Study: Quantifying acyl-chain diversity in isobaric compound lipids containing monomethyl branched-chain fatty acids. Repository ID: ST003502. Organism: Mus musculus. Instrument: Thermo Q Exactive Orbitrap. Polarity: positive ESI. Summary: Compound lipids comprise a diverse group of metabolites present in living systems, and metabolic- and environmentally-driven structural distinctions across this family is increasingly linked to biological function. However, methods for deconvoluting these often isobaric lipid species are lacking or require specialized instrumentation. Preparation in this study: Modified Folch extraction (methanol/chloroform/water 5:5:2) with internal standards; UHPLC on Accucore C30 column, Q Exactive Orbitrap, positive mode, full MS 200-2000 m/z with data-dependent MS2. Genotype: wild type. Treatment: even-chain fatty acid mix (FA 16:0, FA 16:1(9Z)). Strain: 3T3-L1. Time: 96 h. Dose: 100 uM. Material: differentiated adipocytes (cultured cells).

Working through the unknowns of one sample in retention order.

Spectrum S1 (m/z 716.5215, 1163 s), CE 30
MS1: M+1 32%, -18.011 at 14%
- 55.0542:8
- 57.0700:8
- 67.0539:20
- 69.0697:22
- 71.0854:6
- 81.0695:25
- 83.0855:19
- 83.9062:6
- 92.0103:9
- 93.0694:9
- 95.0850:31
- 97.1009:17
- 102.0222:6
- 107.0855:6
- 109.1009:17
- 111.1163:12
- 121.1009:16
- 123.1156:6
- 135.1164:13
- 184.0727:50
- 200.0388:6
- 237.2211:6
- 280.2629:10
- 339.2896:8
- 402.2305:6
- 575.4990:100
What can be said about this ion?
Ion formula C39H75NO8P+; adduct and structure open. Likely class: Glycerophospholipids. (p = 1.00).
Fragment ions: 55.0542 C4H7+ | 57.0700 C4H9+ | 67.0539 C5H7+ | 69.0697 C5H9+ | 71.0854 C5H11+ | 81.0695 C6H9+ | 83.0855 C6H11+ | 93.0694 C7H9+ | 95.0850 C7H11+ | 97.1009 C7H13+ | 107.0855 C8H11+ | 109.1009 C8H13+ | 111.1163 C8H15+ | 121.1009 C9H13+ | 123.1156 C9H15+ | 135.1164 C10H15+ | 184.0727 C5H15NO4P+ | 237.2211 C16H29O+ | 280.2629 C18H34NO+ | 339.2896 C21H39O3+

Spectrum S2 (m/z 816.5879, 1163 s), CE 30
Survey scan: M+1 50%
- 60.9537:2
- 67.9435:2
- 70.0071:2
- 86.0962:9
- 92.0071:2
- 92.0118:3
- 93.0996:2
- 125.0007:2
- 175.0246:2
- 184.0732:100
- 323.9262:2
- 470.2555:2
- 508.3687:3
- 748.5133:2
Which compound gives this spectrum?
Ion formula probably C46H84NNaO7P+. Likely class: Glycerophospholipids. (p = 0.57).
Fragment ions: 86.0962 C5H12N+

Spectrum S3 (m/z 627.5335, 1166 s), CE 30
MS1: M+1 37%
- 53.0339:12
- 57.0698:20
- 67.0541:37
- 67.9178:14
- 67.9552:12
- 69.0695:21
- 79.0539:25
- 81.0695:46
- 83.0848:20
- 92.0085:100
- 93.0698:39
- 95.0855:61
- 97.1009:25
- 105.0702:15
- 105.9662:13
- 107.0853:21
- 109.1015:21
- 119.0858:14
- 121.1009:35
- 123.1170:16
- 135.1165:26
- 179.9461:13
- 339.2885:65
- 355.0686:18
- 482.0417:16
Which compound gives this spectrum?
Ion formula probably C41H71O4+. Likely class: Glycerolipids. This scan alone may not settle the call. (p = 0.85).
Fragment ions: 57.0698 C4H9+ | 67.0541 C5H7+ | 69.0695 C5H9+ | 79.0539 C6H7+ | 81.0695 C6H9+ | 83.0848 C6H11+ | 93.0698 C7H9+ | 95.0855 C7H11+ | 97.1009 C7H13+ | 105.0702 C8H9+ | 107.0853 C8H11+ | 109.1015 C8H13+ | 119.0858 C9H11+ | 121.1009 C9H13+ | 123.1170 C9H15+ | 135.1165 C10H15+ | 339.2885 C21H39O3+

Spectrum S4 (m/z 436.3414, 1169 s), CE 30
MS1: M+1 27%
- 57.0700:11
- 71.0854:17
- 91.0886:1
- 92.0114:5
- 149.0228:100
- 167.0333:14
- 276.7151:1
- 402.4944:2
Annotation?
Ion C26H46NO4+, likely [M+NH4]+ of C26H42O4; structure open. Likely class: Benzene and substituted derivatives. (p = 0.93).
Fragment ions: 57.0700 C4H9+ | 71.0854 C5H11+ | 149.0228 C8H5O3+ | 167.0333 C8H7O4+
Ranked candidates for C26H42O4 [M+NH4]+: Dinonyl phthalate, CCCCCCCCCOC(=O)c1ccccc1C(=O)OCCCCCCCCC: 0.11 | Octyl decyl phthalate, CCCCCCCCCCOC(=O)c1ccccc1C(=O)OCCCCCCCC: 0.05 | 1-O-heptyl 2-O-undecyl benzene-1,2-dicarboxylate, CCCCCCCCCCCOC(=O)c1ccccc1C(=O)OCCCCCCC: 0.04 | bis(2-ethylheptyl) benzene-1,2-dicarboxylate, CCCCCC(CC)COC(=O)c1ccccc1C(=O)OCC(CC)CCCCC: 0.03 | something else: 0.77

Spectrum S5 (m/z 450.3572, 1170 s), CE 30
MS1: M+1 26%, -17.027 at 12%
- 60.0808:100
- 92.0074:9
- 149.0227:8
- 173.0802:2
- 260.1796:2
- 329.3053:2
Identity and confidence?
Ion formula probably C27H48NO4+. This scan alone may not settle the call. (p = 0.87).
Fragment ions: 60.0808 C3H10N+ | 149.0227 C8H5O3+

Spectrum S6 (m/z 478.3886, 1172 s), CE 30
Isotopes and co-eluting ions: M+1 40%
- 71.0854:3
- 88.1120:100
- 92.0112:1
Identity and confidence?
Ion formula probably C29H52NO4+. Likely class: Steroids and steroid derivatives. (p = 0.84).
Fragment ions: 88.1120 C5H14N+

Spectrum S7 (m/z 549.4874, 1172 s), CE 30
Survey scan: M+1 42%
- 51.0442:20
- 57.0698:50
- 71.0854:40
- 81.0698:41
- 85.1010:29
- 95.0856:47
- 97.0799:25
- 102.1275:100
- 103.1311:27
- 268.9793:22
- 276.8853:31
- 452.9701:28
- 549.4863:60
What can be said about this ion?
Ion formula C35H65O4+; adduct and structure open. This scan alone may not settle the call.

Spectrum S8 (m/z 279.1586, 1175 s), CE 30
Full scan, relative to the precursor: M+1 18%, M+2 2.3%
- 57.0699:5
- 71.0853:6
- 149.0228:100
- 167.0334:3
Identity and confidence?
[M+H]+ of C16H22O4; best candidate, uncertain: MEHP, CCCCC(CC)COC(=O)c1ccccc1C(=O)O. Likely class: Benzene and substituted derivatives. (p = 0.66).
Fragment ions: 57.0699 C4H9+ | 71.0853 C5H11+ | 149.0228 C8H5O3+
Ranked candidates for C16H22O4 [M+H]+: MEHP, CCCCC(CC)COC(=O)c1ccccc1C(=O)O: 0.66 | Octyl hydrogen phthalate, CCCCCCCCOC(=O)c1ccccc1C(=O)O: 0.04 | something else: 0.30

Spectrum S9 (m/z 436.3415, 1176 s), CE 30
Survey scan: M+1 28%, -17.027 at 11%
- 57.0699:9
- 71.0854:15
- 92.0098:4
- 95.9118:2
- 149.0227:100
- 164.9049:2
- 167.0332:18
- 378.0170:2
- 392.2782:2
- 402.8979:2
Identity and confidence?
Ion C26H46NO4+, likely [M+NH4]+ of C26H42O4; structure open. Likely class: Benzene and substituted derivatives. (p = 0.93).
Fragment ions: 57.0699 C4H9+ | 71.0854 C5H11+ | 149.0227 C8H5O3+ | 167.0332 C8H7O4+
Ranked candidates for C26H42O4 [M+NH4]+: Dinonyl phthalate, CCCCCCCCCOC(=O)c1ccccc1C(=O)OCCCCCCCCC: 0.11 | Octyl decyl phthalate, CCCCCCCCCCOC(=O)c1ccccc1C(=O)OCCCCCCCC: 0.05 | 1-O-heptyl 2-O-undecyl benzene-1,2-dicarboxylate, CCCCCCCCCCCOC(=O)c1ccccc1C(=O)OCCCCCCC: 0.04 | bis(2-ethylheptyl) benzene-1,2-dicarboxylate, CCCCCC(CC)COC(=O)c1ccccc1C(=O)OCC(CC)CCCCC: 0.03 | something else: 0.77

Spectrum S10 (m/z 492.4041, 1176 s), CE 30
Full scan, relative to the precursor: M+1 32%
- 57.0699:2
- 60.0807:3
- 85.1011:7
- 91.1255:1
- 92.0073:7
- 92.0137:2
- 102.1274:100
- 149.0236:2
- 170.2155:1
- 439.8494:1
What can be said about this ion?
Ion formula probably C30H54NO4+. (p = 0.81).
Fragment ions: 85.1011 C6H13+

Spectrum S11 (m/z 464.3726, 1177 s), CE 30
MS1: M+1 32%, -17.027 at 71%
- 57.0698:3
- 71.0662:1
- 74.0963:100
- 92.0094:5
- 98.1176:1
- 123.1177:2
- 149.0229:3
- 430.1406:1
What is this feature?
Ion formula probably C28H50NO4+. (p = 0.78).
Fragment ions: 74.0963 C4H12N+

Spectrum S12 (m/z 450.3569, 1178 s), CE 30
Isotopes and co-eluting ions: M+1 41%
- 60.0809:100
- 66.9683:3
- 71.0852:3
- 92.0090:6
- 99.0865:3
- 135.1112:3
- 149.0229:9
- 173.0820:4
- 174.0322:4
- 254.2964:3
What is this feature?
Ion formula C27H48NO4+; adduct and structure open. This scan alone may not settle the call. (p = 0.95).
Fragment ions: 60.0809 C3H10N+ | 149.0229 C8H5O3+

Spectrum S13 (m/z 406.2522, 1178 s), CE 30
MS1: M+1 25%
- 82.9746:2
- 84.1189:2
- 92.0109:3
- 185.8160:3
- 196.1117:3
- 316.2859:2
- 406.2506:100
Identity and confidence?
Ion formula probably C30H32N+. This scan alone may not settle the call.

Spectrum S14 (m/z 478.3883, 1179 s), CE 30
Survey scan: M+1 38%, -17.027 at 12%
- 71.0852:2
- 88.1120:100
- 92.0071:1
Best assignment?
Ion formula probably C29H52NO4+. Likely class: Steroids and steroid derivatives. (p = 0.83).
Fragment ions: 88.1120 C5H14N+

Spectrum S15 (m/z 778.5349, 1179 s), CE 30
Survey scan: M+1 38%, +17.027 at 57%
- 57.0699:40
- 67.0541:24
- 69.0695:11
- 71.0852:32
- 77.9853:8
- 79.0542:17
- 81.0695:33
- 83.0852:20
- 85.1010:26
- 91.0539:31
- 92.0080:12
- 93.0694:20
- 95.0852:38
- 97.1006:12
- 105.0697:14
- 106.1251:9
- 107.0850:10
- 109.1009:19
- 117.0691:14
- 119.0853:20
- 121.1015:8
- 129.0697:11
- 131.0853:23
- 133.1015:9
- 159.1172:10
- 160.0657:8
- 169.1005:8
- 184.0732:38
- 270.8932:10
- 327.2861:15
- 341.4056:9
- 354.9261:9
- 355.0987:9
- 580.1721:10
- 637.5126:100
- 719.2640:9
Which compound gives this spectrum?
Ion formula C44H77NO8P+; adduct and structure open. Likely class: Glycerophospholipids. (p = 0.99).
Fragment ions: 57.0699 C4H9+ | 67.0541 C5H7+ | 69.0695 C5H9+ | 71.0852 C5H11+ | 79.0542 C6H7+ | 81.0695 C6H9+ | 83.0852 C6H11+ | 85.1010 C6H13+ | 91.0539 C7H7+ | 93.0694 C7H9+ | 95.0852 C7H11+ | 97.1006 C7H13+ | 105.0697 C8H9+ | 107.0850 C8H11+ | 109.1009 C8H13+ | 117.0691 C9H9+ | 119.0853 C9H11+ | 121.1015 C9H13+ | 129.0697 C10H9+ | 131.0853 C10H11+ | 133.1015 C10H13+ | 159.1172 C12H15+ | 169.1005 C13H13+ | 184.0732 C5H15NO4P+
